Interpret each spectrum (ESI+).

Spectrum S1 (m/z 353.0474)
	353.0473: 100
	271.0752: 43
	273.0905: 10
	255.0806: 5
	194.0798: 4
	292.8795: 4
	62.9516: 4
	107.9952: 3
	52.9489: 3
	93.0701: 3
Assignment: Tentative composition C19H13O5S+. Estimated probability 0.62. Eluted at 4.6 min.
Peaks:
255.0806 C19H11O+
271.0752 C19H11O2+
273.0905 C19H13O2+
353.0473 precursor
Ranked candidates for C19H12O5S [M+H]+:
13% 2-(3-oxoxanthen-9-yl)benzenesulfonic acid, O=c1ccc2c(-c3ccccc3S(=O)(=O)O)c3ccccc3oc-2c1
11% O=S1(=O)OC2(c3ccccc3Oc3cc(O)ccc32)c2ccccc21 (in silico)
76% not listed

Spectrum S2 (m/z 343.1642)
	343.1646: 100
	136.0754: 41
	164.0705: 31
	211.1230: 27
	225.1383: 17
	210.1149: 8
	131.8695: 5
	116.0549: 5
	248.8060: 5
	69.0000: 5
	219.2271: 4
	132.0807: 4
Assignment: Tentative composition C19H23N2O4+. Possibly formed in the source. Estimated probability 0.75. Eluted at 4.8 min.
Peaks:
132.0807 C9H10N+
136.0754 C8H10NO+
164.0705 C9H10NO2+
210.1149 C14H14N2+•
211.1230 C14H15N2+
225.1383 C15H17N2+
343.1646 precursor

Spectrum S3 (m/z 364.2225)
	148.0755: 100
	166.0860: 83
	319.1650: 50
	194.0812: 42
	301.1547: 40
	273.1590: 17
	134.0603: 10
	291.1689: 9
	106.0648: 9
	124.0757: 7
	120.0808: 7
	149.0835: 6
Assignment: C19H30N3O4+; most likely C19H29N3O4 as [M+H]+. No structure assigned. A better scan would help confirm this. Estimated probability 0.92. Eluted at 4.7 min.
Peaks:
106.0648 C7H8N+
120.0808 C8H10N+
124.0757 C7H10NO+
134.0603 C8H8NO+
148.0755 C9H10NO+
166.0860 C9H12NO2+
194.0812 C10H12NO3+
273.1590 C16H21N2O2+
301.1547 C17H21N2O3+
319.1650 C17H23N2O4+
Ranked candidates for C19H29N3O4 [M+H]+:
13% COC(=O)C(CC(C)C)NC(=O)C(Cc1ccccc1)NC(=O)C(C)N (in silico)
87% not listed

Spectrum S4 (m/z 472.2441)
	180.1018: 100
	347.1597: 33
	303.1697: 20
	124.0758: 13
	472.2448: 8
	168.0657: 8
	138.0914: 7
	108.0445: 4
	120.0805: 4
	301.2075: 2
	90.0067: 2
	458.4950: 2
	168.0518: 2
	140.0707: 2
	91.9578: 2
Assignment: Tentative composition C25H34N3O6+. This ion alone may not settle the call. Estimated probability 0.80. Eluted at 4.9 min.
Peaks:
108.0445 C6H6NO+
120.0805 C8H10N+
124.0758 C7H10NO+
138.0914 C8H12NO+
168.0657 C8H10NO3+
180.1018 C10H14NO2+
303.1697 C17H23N2O3+
347.1597 C18H23N2O5+
472.2448 precursor

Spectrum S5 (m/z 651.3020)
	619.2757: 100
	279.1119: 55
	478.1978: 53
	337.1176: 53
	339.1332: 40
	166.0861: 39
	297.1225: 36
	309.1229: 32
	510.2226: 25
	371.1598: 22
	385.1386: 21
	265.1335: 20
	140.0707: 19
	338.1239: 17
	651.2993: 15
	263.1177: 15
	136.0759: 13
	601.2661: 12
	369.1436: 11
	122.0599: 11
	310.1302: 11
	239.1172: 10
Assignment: C34H43N4O9+; most likely C34H42N4O9 as [M+H]+. No structure assigned. Likely class: Tetrapyrroles and derivatives. Estimated probability 0.81. Eluted at 4.6 min.
Peaks:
122.0599 C7H8NO+
136.0759 C8H10NO+
140.0707 C7H10NO2+
166.0861 C9H12NO2+
239.1172 C15H15N2O+
263.1177 C17H15N2O+
265.1335 C17H17N2O+
279.1119 C17H15N2O2+
297.1225 C17H17N2O3+
309.1229 C18H17N2O3+
310.1302 C18H18N2O3+•
337.1176 C19H17N2O4+
339.1332 C19H19N2O4+
369.1436 C20H21N2O5+
371.1598 C20H23N2O5+
385.1386 C20H21N2O6+
478.1978 C26H28N3O6+
510.2226 C27H32N3O7+
601.2661 C33H37N4O7+
619.2757 C33H39N4O8+
651.2993 precursor
Ranked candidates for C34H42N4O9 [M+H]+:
6% COC(=O)C1C(=O)c2c([nH]c(CC3NC(=O)C(C)=C3CCO)c2C)C1c1[nH]c(CC2NC(=O)C(CCO)=C2C)c(C)c1CCC(=O)O (in silico)
4% COC(=O)C1C(=O)c2c([nH]c(Cc3[nH]c(C=O)c(C)c3CCO)c2C)C1c1[nH]c(CC2NC(=O)C(CO)C2C)c(C)c1CCC(=O)O (in silico)
90% not listed

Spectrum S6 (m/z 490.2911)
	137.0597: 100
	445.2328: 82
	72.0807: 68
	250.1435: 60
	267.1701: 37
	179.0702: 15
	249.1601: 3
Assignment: Tentative composition C26H40N3O6+. Estimated probability 0.55. Eluted at 4.6 min.
Peaks:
72.0807 C4H10N+
137.0597 C8H9O2+
179.0702 C10H11O3+
250.1435 C14H20NO3+
267.1701 C14H23N2O3+
445.2328 C24H33N2O6+

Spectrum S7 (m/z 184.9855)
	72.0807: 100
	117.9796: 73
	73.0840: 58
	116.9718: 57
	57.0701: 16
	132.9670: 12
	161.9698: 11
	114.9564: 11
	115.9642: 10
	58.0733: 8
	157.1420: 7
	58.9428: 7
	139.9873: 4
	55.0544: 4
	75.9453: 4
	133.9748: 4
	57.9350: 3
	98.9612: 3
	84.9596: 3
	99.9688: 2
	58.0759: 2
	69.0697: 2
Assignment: Likely inorganic or metal-containing ion. Estimated probability 0.80. Eluted at 4.9 min.

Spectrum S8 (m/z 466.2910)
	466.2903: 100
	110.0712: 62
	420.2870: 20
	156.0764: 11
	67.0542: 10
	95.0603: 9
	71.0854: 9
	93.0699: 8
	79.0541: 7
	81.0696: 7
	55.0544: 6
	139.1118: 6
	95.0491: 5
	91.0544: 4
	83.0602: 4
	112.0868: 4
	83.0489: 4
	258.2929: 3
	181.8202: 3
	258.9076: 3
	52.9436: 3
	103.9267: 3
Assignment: Tentative composition C24H40N3O6+. Estimated probability 0.64. Eluted at 4.9 min.
Peaks:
55.0544 C4H7+
67.0542 C5H7+
71.0854 C5H11+
79.0541 C6H7+
81.0696 C6H9+
83.0489 C5H7O+
83.0602 C4H7N2+
91.0544 C7H7+
93.0699 C7H9+
95.0491 C6H7O+
95.0603 C5H7N2+
110.0712 C5H8N3+
112.0868 C5H10N3+
139.1118 C9H15O+
156.0764 C6H10N3O2+
466.2903 precursor

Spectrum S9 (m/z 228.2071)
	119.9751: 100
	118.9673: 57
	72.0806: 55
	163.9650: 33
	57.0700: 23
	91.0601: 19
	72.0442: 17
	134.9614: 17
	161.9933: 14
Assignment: Low-mass fragments fit 72.0806 C4H10N+, 72.0442 C3H6NO+, 57.0700 C4H9+. Eluted at 4.9 min.

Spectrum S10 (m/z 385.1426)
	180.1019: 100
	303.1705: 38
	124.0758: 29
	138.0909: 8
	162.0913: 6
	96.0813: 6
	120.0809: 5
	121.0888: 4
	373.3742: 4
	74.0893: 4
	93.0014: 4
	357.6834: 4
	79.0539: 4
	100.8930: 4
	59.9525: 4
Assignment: Tentative formulas, best first: C17H25N2O6S+, score 0.66. The first would be C17H24N2O6S as [M+H]+. Assuming C17H25N2O6S+: main product ions: 303.1705 C17H23N2O3+, 180.1019 C10H14NO2+, 162.0913 C10H12NO+, 138.0909 C8H12NO+, 124.0758 C7H10NO+, 120.0809 C8H10N+, 96.0813 C6H10N+, 93.0014 C2H5O2S+, 79.0539 C6H7+. Eluted at 4.5 min.

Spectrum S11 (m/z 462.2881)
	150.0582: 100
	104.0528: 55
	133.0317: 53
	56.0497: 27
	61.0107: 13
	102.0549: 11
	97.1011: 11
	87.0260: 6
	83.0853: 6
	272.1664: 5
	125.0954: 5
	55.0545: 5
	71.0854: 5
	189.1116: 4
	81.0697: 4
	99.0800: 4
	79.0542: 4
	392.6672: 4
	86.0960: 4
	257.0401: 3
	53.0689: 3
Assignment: Tentative composition C23H44NO6S+. Estimated probability 0.72. Eluted at 4.6 min.
Peaks:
55.0545 C4H7+
56.0497 C3H6N+
61.0107 C2H5S+
71.0854 C5H11+
81.0697 C6H9+
83.0853 C6H11+
87.0260 C4H7S+
97.1011 C7H13+
99.0800 C6H11O+
102.0549 C4H8NO2+
104.0528 C4H10NS+
125.0954 C8H13O+
133.0317 C5H9O2S+
150.0582 C5H12NO2S+
189.1116 C9H17O4+

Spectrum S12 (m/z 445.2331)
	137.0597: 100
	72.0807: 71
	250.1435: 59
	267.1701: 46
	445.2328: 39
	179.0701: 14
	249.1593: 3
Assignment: Tentatively JBIR-94, COc1cc(CCC(=O)NCCCCNC(=O)CCc2ccc(O)c(OC)c2)ccc1O (C24H32N2O6, [M+H]+). Estimated probability 0.69. Eluted at 4.6 min.
Peaks:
72.0807 C4H10N+
137.0597 C8H9O2+
179.0701 C10H11O3+
250.1435 C14H20NO3+
267.1701 C14H23N2O3+
445.2328 precursor
Ranked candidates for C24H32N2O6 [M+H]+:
69% JBIR-94, COc1cc(CCC(=O)NCCCCNC(=O)CCc2ccc(O)c(OC)c2)ccc1O
31% not listed

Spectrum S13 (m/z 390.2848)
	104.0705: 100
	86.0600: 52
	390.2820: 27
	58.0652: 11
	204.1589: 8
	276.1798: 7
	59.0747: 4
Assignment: Tentative composition C20H40NO6+. A better scan would help confirm this. Estimated probability 0.73. Eluted at 4.9 min.
Peaks:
58.0652 C3H8N+
86.0600 C4H8NO+
104.0705 C4H10NO2+
204.1589 C10H22NO3+
276.1798 C13H26NO5+
390.2820 precursor

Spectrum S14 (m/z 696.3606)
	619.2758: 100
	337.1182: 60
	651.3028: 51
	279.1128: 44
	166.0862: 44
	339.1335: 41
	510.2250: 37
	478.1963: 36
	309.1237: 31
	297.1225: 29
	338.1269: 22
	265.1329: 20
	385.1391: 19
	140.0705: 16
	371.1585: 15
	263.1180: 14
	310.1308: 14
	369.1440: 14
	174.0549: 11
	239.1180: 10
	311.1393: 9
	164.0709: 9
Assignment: Neutral losses: C2H7N to 651.3028. Low-mass fragments fit 166.0862 C9H12NO2+, 140.0705 C7H10NO2+. Eluted at 4.6 min.

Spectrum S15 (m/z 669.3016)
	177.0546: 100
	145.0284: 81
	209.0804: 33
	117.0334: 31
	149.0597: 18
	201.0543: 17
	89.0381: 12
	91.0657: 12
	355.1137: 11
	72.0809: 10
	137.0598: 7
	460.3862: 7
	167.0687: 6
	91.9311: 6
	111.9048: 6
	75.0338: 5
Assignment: Tentative composition C35H45N2O11+. Estimated probability 0.78. Eluted at 4.6 min.
Peaks:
72.0809 C4H10N+
89.0381 C7H5+
117.0334 C8H5O+
137.0598 C8H9O2+
145.0284 C9H5O2+
149.0597 C9H9O2+
177.0546 C10H9O3+
201.0543 C12H9O3+
209.0804 C11H13O4+
355.1137 C15H19N2O8+

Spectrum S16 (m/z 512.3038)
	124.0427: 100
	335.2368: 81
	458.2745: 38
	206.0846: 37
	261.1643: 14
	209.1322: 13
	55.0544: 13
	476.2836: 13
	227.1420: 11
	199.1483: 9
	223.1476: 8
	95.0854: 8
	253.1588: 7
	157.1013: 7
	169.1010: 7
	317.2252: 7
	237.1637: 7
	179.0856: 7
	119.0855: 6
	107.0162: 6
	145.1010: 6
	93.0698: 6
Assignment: Tentative composition C27H46NO6S+. Likely class: Steroids and steroid derivatives. Estimated probability 0.71. Eluted at 4.6 min.
Peaks:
55.0544 C4H7+
93.0698 C7H9+
95.0854 C7H11+
107.0162 C3H7O2S+
119.0855 C9H11+
124.0427 C3H10NO2S+
145.1010 C11H13+
157.1013 C12H13+
169.1010 C13H13+
179.0856 C14H11+
199.1483 C15H19+
206.0846 C8H16NO3S+
209.1322 C16H17+
223.1476 C17H19+
227.1420 C16H19O+
237.1637 C18H21+
253.1588 C18H21O+
261.1643 C20H21+
335.2368 C24H31O+
476.2836 C27H42NO4S+
Ranked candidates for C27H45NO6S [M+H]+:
21% CC(CCC(=O)NCCS(C)(=O)=O)C1CCC2C3C(=O)CC4CC(O)CCC4(C)C3CC(O)C12C (in silico)
79% not listed

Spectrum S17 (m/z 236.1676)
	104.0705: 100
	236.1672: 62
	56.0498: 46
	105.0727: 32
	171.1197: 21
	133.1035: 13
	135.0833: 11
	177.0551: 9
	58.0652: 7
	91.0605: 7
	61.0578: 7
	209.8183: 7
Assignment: Tentative formulas, best first: C11H26NO2S+, score 0.81. The first would be C11H25NO2S as [M+H]+. Assuming C11H26NO2S+: main product ions: 171.1197 C10H19S+, 135.0833 C6H15OS+, 133.1035 C7H17S+, 104.0705 C4H10NO2+, 58.0652 C3H8N+, 56.0498 C3H6N+. Eluted at 4.7 min.

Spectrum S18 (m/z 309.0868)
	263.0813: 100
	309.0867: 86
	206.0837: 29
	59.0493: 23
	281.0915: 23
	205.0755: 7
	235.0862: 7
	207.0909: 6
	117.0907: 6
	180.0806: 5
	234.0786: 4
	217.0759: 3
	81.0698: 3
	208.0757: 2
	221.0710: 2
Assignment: Likely Flazin, O=C(O)c1cc2c([nH]c3ccccc32)c(-c2ccc(CO)o2)n1 (C17H12N2O4, [M+H]+). Estimated probability 0.70. Eluted at 4.9 min.
Peaks:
180.0806 C13H10N+
205.0755 C14H9N2+
206.0837 C14H10N2+•
207.0909 C14H11N2+
235.0862 C15H11N2O+
263.0813 C16H11N2O2+
281.0915 C16H13N2O3+
309.0867 precursor
Ranked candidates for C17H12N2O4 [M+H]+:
70% Flazin, O=C(O)c1cc2c([nH]c3ccccc32)c(-c2ccc(CO)o2)n1
30% not listed

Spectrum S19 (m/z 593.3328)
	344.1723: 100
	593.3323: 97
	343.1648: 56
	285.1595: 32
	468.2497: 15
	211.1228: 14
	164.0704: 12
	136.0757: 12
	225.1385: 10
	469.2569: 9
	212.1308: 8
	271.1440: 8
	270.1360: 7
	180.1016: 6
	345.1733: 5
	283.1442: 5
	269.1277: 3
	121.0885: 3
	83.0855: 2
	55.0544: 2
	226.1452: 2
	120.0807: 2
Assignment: C33H45N4O6+; most likely C33H44N4O6 as [M+H]+. No structure assigned. Likely class: Tetrapyrroles and derivatives. Estimated probability 0.74. Eluted at 4.8 min.
Peaks:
136.0757 C8H10NO+
164.0704 C9H10NO2+
180.1016 C10H14NO2+
211.1228 C14H15N2+
225.1385 C15H17N2+
271.1440 C16H19N2O2+
283.1442 C17H19N2O2+
285.1595 C17H21N2O2+
343.1648 C19H23N2O4+
344.1723 C19H24N2O4+•
468.2497 C26H34N3O5+
593.3323 precursor
Ranked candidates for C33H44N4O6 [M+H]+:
17% CCC1=C(C)C(CC2=NC(=Cc3[nH]c(CC4NC(=O)C(C)C4CC)c(C)c3CCC(=O)O)C(CCC(=O)O)=C2C)NC1=O (in silico)
83% not listed

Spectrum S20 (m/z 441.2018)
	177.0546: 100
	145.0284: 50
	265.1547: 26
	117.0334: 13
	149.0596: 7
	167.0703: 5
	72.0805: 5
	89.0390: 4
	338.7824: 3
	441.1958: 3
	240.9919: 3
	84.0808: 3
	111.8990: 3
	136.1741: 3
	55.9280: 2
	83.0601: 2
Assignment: Likely Diferuloyl putrescine, COc1cc(C=CC(=O)NCCCCNC(=O)C=Cc2ccc(O)c(OC)c2)ccc1O (C24H28N2O6, [M+H]+). Likely class: Cinnamic acids and derivatives. Estimated probability 0.86. Eluted at 4.9 min.
Peaks:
72.0805 C4H10N+
89.0390 C7H5+
117.0334 C8H5O+
145.0284 C9H5O2+
149.0596 C9H9O2+ from *C=Cc1ccc(O)c(OC)c1
167.0703 C9H11O3+
177.0546 C10H9O3+ feruloyl acylium
265.1547 C14H21N2O3+ from *NCCCCNC(=O)C=Cc1ccc(O)c(OC)c1
Ranked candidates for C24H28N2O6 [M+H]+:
86% Diferuloyl putrescine, COc1cc(C=CC(=O)NCCCCNC(=O)C=Cc2ccc(O)c(OC)c2)ccc1O
14% not listed

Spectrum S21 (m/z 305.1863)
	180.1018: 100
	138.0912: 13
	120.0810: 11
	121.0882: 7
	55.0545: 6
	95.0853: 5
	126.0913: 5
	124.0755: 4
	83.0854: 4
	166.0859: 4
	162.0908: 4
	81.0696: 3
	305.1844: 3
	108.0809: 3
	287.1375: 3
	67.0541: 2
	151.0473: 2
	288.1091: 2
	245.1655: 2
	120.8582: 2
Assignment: Tentative composition C17H25N2O3+. Estimated probability 0.65. Eluted at 4.6 min.
Peaks:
55.0545 C4H7+
83.0854 C6H11+
95.0853 C7H11+
120.0810 C8H10N+
124.0755 C7H10NO+
126.0913 C7H12NO+
138.0912 C8H12NO+
180.1018 C10H14NO2+
305.1844 precursor

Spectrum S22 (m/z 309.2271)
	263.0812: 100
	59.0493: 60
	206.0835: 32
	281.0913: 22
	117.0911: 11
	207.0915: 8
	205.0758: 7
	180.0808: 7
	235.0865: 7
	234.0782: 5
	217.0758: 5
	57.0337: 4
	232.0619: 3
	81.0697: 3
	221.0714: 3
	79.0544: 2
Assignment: Tentative composition C15H33O6+. Some main peaks are unassigned, so the spectrum may be mixed. Eluted at 5.0 min.

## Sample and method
Species: Mus musculus
MS platform: Q Exactive
Material: feces
Extract: 70% methanol
Genotype: Baat knockout
Data set: BAAT knockout mouse metabolome
MassIVE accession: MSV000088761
